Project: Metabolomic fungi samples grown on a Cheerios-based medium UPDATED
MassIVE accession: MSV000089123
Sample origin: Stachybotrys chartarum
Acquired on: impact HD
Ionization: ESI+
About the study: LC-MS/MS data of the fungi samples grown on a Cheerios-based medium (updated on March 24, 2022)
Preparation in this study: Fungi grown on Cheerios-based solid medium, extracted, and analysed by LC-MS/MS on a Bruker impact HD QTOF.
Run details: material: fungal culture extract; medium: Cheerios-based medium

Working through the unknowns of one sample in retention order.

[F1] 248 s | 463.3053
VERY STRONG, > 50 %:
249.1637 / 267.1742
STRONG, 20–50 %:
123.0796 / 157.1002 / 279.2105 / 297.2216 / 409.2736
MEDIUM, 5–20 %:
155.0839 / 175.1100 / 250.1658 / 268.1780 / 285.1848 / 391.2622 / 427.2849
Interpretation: C27H43O6+; most likely C27H42O6 as [M+H]+. No structure assigned. Likely class: Steroids and steroid derivatives. Estimated probability 0.89.
Assigned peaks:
  427.2849: C27H39O4+ (2 H2O lost)
  409.2736: C27H37O3+ (3 H2O lost)
  391.2622: C27H35O2+ (H8O4 lost)
  297.2216: C21H29O+
  285.1848: C19H25O2+
  249.1637: C19H21+
  175.1100: C12H15O+
  157.1002: C12H13+

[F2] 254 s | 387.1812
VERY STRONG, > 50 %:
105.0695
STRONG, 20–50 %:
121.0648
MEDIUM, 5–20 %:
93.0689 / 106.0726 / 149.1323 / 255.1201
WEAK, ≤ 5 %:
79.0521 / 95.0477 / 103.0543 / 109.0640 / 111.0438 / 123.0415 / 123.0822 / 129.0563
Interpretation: C22H27O6+; most likely C22H26O6 as [M+H]+. No structure assigned. Estimated probability 0.88.
Ranked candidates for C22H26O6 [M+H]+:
  51% Cc1ccc(C2OC3COC(c4ccc(C)cc4)OC3C(C(O)CO)O2)cc1
  5% Cc1ccc(C2OCC(C3OC(c4ccc(C)cc4)OC3C(O)CO)O2)cc1
  4% Cc1ccc(C2OCC(C(O)C(O)C3COC(c4ccc(C)cc4)O3)O2)cc1
  40% other
Assigned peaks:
  149.1323: C11H17+
  121.0648: C8H9O+
  105.0695: C8H9+
  103.0543: C8H7+
  93.0689: C7H9+

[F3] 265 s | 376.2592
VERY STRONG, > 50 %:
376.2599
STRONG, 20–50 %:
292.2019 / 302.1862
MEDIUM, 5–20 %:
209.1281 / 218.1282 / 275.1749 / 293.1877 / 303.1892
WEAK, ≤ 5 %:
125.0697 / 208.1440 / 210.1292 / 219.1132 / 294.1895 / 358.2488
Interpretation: [M+H]+ of C21H33N3O3, probably CC(C)(C)C(=O)Nc1cc(NC(=O)C(C)(C)C)cc(NC(=O)C(C)(C)C)c1. Likely class: Benzene and substituted derivatives. Estimated probability 0.71.
Ranked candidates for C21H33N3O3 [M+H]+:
  71% CC(C)(C)C(=O)Nc1cc(NC(=O)C(C)(C)C)cc(NC(=O)C(C)(C)C)c1
  29% other
Assigned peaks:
  376.2599: C21H34N3O3+ (precursor)
  358.2488: C21H32N3O2+ (H2O lost)
  302.1862: C17H24N3O2+ (C4H10O lost)
  292.2019: C16H26N3O2+ (*Nc1cc(NC(=O)C(C)(C)C)cc(NC(=O)C(C)(C)C)c1)
  275.1749: C16H23N2O2+ (*c1cc(NC(=O)C(C)(C)C)cc(NC(=O)C(C)(C)C)c1)
  219.1132: C12H15N2O2+
  218.1282: C12H16N3O+
  209.1281: C11H17N2O2+
  208.1440: C11H18N3O+
  125.0697: C6H9N2O+

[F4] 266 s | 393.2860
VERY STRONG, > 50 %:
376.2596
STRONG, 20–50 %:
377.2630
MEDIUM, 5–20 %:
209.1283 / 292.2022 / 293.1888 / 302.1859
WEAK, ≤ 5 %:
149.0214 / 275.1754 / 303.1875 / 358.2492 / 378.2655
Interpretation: [M+NH4]+ of C21H33N3O3; best candidate, uncertain: CC(C)(C)C(=O)Nc1cc(NC(=O)C(C)(C)C)cc(NC(=O)C(C)(C)C)c1. Likely class: Benzene and substituted derivatives. Estimated probability 0.67.
Ranked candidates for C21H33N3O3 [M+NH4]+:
  67% CC(C)(C)C(=O)Nc1cc(NC(=O)C(C)(C)C)cc(NC(=O)C(C)(C)C)c1
  5% N-[3,5-bis(2-methylbutanoylamino)phenyl]-2-methylbutanamide, CCC(C)C(=O)Nc1cc(NC(=O)C(C)CC)cc(NC(=O)C(C)CC)c1
  28% other
Assigned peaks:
  376.2596: C21H34N3O3+ (NH3 lost)
  302.1859: C19H26O3+•
  292.2022: C16H26N3O2+
  209.1283: C11H17N2O2+

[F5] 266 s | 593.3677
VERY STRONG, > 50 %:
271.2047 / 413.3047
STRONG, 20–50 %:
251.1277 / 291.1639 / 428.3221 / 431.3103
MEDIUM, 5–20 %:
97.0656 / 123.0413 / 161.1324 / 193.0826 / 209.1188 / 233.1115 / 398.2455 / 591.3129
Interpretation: Ion formula probably C33H53O9+. Likely class: Steroids and steroid derivatives. Estimated probability 0.67.
Ranked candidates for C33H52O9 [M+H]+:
  14% nuatigenin 3-glucopyranoside, CC1C2C(CC3C4CC=C5CC(OC6OC(CO)C(O)C(O)C6O)CCC5(C)C4CCC32C)OC12CCC(C)(CO)O2
  5% CC1CCC2(OC1)OC1CC3C4CC=C5CC(O)CC(OC6OC(CO)C(O)C(O)C6O)C5(C)C4CCC3(C)C1C2C
  5% CC1CCC2(OC1)OC1CC3C4CCC5CC(OC6OC(CO)C(O)C(O)C6O)CCC5(C)C4C(=O)CC3(C)C1C2C
  76% other
Assigned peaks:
  413.3047: C27H41O3+
  398.2455: C25H34O4+•
  271.2047: C19H27O+
  251.1277: C14H19O4+
  161.1324: C12H17+
  97.0656: C6H9O+

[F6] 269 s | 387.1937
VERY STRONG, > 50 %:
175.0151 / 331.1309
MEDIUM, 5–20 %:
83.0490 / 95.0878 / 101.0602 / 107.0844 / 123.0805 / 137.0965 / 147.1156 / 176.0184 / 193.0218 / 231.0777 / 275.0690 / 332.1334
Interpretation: Ion formula probably C19H32O6P+. Estimated probability 0.66.
Ranked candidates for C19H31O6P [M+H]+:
  18% CC(C)(C)c1ccc(OP2(=O)OCC(CO)(CO)CO2)c(C(C)(C)C)c1 (in silico)
  82% other
Assigned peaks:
  331.1309: C15H24O6P+ (C4H8 lost)
  275.0690: C11H16O6P+
  231.0777: C10H16O4P+
  175.0151: C6H8O4P+
  147.1156: C11H15+
  137.0965: C9H13O+
  107.0844: C8H11+
  101.0602: C5H9O2+
  83.0490: C5H7O+

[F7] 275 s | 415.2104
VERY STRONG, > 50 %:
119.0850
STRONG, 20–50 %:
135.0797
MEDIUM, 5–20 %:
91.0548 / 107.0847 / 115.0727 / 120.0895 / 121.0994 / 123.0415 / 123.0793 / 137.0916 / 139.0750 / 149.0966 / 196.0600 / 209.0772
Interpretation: Ion formula probably C24H31O6+. Estimated probability 0.80.
Ranked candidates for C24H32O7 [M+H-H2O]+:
  14% COCC(Cc1ccc(OC)c(OC)c1)C(COC)Cc1cc(OC)c2c(c1)OCO2
  86% other
Assigned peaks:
  149.0966: C10H13O+
  139.0750: C8H11O2+
  135.0797: C9H11O+
  119.0850: C9H11+
  107.0847: C8H11+
  91.0548: C7H7+

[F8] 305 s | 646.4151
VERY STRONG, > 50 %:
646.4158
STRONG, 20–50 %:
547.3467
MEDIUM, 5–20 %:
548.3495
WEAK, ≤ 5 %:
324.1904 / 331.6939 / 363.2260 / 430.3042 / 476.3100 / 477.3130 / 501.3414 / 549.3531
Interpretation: C32H57N5NaO7+; most likely C32H57N5O7 as [M+Na]+. No structure assigned. This ion alone may not settle the call. Estimated probability 0.80.
